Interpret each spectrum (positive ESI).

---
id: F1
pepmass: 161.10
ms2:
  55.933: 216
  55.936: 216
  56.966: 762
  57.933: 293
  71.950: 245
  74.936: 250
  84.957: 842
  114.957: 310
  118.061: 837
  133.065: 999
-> Reads as inorganic or metal-containing ion. This scan alone may not settle the call. Confidence 0.78. It comes off at 4.5 min.

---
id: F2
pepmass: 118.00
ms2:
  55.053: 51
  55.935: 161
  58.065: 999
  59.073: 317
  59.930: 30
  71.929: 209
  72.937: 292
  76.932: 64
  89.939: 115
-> Reads as inorganic or metal-containing ion. Confidence 0.80. It comes off at 4.5 min.

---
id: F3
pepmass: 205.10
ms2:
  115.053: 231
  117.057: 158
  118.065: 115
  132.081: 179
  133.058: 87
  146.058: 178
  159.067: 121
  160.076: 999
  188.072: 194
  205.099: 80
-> Reads as inorganic or metal-containing ion. This scan alone may not settle the call. Confidence 0.78. It comes off at 4.5 min.

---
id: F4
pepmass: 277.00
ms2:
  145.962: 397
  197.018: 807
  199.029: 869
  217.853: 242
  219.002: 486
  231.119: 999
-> Reads as inorganic or metal-containing ion. This scan alone may not settle the call. Confidence 0.78. It comes off at 4.5 min.

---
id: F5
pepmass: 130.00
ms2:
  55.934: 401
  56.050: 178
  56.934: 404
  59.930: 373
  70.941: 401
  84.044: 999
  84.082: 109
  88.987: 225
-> Reads as inorganic or metal-containing ion. This scan alone may not settle the call. Confidence 0.78. It comes off at 4.5 min.

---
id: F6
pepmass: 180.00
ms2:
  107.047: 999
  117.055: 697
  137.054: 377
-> Reads as inorganic or metal-containing ion. This scan alone may not settle the call. Confidence 0.78. It comes off at 4.5 min.

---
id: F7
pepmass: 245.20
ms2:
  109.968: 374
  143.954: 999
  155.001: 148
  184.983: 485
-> Reads as inorganic or metal-containing ion. This scan alone may not settle the call. Confidence 0.78. It comes off at 4.5 min.

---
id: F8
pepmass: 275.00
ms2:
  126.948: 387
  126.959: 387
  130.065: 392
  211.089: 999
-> Reads as inorganic or metal-containing ion. This scan alone may not settle the call. Confidence 0.78. It comes off at 4.5 min.

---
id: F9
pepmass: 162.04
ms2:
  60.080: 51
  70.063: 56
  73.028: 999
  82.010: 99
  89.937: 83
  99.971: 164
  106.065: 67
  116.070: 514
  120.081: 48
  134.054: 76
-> Fragments with one fitting formula: 73.028 C3H5O2+. It comes off at 4.5 min.

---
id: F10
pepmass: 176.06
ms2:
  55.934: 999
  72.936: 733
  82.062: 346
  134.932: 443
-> Reads as inorganic or metal-containing ion. This scan alone may not settle the call. Confidence 0.78. It comes off at 4.5 min.

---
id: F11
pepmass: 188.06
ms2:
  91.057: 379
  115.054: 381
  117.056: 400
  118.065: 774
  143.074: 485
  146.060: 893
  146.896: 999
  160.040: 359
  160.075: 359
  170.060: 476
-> Reads as inorganic or metal-containing ion. This scan alone may not settle the call. Confidence 0.78. It comes off at 4.5 min.

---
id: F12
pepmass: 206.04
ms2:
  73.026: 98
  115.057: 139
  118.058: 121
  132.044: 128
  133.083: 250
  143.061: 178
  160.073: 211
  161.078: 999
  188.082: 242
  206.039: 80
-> Reads as inorganic or metal-containing ion. This scan alone may not settle the call. Confidence 0.78. It comes off at 4.5 min.

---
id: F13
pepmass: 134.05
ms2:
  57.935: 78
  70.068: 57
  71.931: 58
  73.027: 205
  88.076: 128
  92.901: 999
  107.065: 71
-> Reads as inorganic or metal-containing ion. This scan alone may not settle the call. Confidence 0.78. It comes off at 4.5 min.

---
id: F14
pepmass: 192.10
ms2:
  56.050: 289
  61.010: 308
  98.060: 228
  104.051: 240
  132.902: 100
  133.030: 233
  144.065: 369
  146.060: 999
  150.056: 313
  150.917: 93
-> Reads as inorganic or metal-containing ion. This scan alone may not settle the call. Confidence 0.78. It comes off at 4.5 min.

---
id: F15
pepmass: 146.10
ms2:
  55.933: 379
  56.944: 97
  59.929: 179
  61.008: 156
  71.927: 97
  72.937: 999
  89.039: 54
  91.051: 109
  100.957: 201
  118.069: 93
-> Reads as inorganic or metal-containing ion. Confidence 0.80. It comes off at 4.5 min.

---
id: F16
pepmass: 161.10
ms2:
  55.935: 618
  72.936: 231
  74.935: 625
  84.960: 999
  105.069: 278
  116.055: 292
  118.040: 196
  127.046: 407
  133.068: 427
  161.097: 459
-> Reads as inorganic or metal-containing ion. This scan alone may not settle the call. Confidence 0.78. It comes off at 4.5 min.

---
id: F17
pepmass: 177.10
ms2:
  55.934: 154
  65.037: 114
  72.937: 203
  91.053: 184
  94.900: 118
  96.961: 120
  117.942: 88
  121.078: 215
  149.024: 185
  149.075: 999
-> Reads as inorganic or metal-containing ion. This scan alone may not settle the call. Confidence 0.78. It comes off at 4.5 min.

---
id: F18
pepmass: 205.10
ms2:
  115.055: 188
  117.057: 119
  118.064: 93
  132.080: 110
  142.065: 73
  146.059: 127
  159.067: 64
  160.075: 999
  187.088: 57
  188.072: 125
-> Reads as inorganic or metal-containing ion. This scan alone may not settle the call. Confidence 0.78. It comes off at 4.5 min.

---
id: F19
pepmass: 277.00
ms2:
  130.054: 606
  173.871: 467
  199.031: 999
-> Reads as inorganic or metal-containing ion. This scan alone may not settle the call. Confidence 0.78. It comes off at 4.5 min.

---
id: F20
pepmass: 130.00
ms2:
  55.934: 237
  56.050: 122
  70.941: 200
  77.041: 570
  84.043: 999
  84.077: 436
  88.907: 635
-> Reads as inorganic or metal-containing ion. This scan alone may not settle the call. Confidence 0.78. It comes off at 4.5 min.

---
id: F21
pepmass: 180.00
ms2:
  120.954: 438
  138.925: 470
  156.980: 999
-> Reads as inorganic or metal-containing ion. This scan alone may not settle the call. Confidence 0.78. It comes off at 4.5 min.

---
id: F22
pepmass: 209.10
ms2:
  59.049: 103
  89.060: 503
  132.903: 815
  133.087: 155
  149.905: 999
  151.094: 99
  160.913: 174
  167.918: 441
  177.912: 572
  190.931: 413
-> Reads as inorganic or metal-containing ion. Confidence 0.80. It comes off at 4.5 min.

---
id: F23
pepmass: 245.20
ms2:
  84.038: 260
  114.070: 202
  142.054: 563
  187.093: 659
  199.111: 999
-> Reads as inorganic or metal-containing ion. This scan alone may not settle the call. Confidence 0.78. It comes off at 4.5 min.

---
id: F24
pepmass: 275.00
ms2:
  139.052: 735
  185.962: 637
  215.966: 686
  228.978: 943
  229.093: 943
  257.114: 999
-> Reads as inorganic or metal-containing ion. This scan alone may not settle the call. Confidence 0.78. It comes off at 4.5 min.

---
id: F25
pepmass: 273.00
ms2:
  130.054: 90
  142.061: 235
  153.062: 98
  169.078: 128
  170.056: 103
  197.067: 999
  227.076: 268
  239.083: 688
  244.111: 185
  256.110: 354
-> Reads as inorganic or metal-containing ion. This scan alone may not settle the call. Confidence 0.78. It comes off at 4.5 min.

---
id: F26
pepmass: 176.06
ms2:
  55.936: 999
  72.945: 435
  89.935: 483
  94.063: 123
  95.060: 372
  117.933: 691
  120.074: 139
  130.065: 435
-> Reads as inorganic or metal-containing ion. This scan alone may not settle the call. Confidence 0.78. It comes off at 4.5 min.

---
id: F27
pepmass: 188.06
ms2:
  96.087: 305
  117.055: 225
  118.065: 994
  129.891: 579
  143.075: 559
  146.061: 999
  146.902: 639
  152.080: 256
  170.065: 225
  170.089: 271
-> Reads as inorganic or metal-containing ion. This scan alone may not settle the call. Confidence 0.78. It comes off at 4.5 min.

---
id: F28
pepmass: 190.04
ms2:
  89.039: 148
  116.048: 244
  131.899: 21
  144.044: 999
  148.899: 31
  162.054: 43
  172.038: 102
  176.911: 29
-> Reads as inorganic or metal-containing ion. This scan alone may not settle the call. Confidence 0.78. It comes off at 4.5 min.

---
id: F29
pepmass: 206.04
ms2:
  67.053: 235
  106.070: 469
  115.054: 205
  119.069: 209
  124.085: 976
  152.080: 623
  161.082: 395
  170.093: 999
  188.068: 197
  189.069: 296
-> Reads as inorganic or metal-containing ion. This scan alone may not settle the call. Confidence 0.78. The spectrum may be mixed. It comes off at 4.5 min.

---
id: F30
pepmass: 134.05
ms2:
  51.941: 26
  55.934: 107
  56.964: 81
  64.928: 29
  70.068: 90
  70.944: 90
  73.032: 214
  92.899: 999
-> Reads as inorganic or metal-containing ion. Confidence 0.80. It comes off at 4.5 min.

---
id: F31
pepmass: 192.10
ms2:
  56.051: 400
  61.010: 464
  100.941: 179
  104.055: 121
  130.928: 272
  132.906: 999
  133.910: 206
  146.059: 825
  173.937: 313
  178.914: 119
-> Reads as inorganic or metal-containing ion. This scan alone may not settle the call. Confidence 0.78. It comes off at 4.5 min.

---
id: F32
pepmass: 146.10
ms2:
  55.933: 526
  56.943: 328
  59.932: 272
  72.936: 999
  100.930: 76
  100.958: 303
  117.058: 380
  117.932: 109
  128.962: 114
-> Reads as inorganic or metal-containing ion. Confidence 0.80. It comes off at 4.6 min.

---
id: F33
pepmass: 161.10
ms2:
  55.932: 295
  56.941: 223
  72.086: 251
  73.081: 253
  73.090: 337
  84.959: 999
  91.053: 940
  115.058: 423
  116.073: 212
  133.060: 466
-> Reads as inorganic or metal-containing ion. This scan alone may not settle the call. Confidence 0.78. It comes off at 4.6 min.

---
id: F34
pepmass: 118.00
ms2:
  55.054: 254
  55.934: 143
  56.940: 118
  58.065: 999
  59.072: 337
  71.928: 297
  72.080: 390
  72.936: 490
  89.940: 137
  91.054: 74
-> Reads as inorganic or metal-containing ion. This scan alone may not settle the call. Confidence 0.78. It comes off at 4.6 min.

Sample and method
Sample origin: Mus musculus
Acquired on: ABI Sciex 5600 TripleTOF
Sample: treatment: none (chow diet); material: serum; genotype: Ahr heterozygous (Ahr+/-)
Dataset: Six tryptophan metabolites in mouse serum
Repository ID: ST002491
